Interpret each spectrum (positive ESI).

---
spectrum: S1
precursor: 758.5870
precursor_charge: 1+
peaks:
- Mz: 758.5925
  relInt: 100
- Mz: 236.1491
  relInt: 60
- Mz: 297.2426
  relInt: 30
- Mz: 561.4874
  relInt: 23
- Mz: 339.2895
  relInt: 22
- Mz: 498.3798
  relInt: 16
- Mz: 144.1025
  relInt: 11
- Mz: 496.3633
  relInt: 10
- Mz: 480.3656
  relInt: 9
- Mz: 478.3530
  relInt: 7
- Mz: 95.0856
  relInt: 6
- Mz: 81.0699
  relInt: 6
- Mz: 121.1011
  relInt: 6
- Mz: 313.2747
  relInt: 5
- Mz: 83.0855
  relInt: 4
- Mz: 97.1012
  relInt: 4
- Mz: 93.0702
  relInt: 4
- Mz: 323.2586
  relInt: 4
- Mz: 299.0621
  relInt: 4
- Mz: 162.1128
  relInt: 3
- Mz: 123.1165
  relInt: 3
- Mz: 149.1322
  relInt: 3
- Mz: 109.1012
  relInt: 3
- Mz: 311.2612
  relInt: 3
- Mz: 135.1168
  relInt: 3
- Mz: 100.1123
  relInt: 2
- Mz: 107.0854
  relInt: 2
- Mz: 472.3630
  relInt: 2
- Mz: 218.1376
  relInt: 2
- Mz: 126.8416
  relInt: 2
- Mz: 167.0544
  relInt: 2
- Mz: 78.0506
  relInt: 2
Fragments with one fitting formula: 162.1128 C7H16NO3+, 144.1025 C7H14NO2+, 121.1011 C9H13+, 97.1012 C7H13+, 95.0856 C7H11+, 93.0702 C7H9+, 83.0855 C6H11+, 81.0699 C6H9+. No confident formula. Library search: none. Elutes at 653 s.

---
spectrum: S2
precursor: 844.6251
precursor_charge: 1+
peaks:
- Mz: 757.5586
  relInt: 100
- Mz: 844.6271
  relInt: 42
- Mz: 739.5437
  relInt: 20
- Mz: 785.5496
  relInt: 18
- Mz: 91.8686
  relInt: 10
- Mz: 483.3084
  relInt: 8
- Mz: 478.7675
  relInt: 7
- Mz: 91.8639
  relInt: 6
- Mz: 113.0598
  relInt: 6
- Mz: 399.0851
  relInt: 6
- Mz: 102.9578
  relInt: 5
Losses from the precursor: C3H9N to 785.5496. Fragments with one fitting formula: 113.0598 C6H9O2+. No confident formula. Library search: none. Elutes at 659 s.

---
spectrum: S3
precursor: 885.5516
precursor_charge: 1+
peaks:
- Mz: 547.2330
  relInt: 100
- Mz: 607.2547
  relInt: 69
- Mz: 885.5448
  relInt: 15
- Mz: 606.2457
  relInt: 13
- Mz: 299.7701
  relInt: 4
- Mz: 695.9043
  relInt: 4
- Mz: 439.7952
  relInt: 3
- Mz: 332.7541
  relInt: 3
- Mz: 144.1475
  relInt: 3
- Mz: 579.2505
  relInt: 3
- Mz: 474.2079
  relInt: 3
[M+H]+ of C55H72N4O6; a weak lead is Pheophytin-b, C=Cc1c(C)c2cc3nc(c4c5[nH]c(cc6nc(cc1[nH]2)C(C=O)=C6CC)c(C)c5C(=O)C4C(=O)OC)C(CCC(=O)OCC=C(C)CCCC(C)CCCC(C)CCCC(C)C)C3C or something close to it. Elutes at 682 s.
Possible structures for C55H72N4O6 [M+H]+ (probability): Pheophytin-b, C=Cc1c(C)c2cc3nc(c4c5[nH]c(cc6nc(cc1[nH]2)C(C=O)=C6CC)c(C)c5C(=O)C4C(=O)OC)C(CCC(=O)OCC=C(C)CCCC(C)CCCC(C)CCCC(C)C)C3C: 0.65 | not listed: 0.35

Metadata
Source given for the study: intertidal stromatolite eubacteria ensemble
Acquired on: Q Exactive
Preparation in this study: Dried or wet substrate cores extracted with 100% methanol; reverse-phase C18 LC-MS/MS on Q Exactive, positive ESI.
Extract: methanol (100%)
Time: day 1
Method: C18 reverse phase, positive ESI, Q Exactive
Setting: Lower of pool
Material: stromatolite substrate core
Core depth: top
Data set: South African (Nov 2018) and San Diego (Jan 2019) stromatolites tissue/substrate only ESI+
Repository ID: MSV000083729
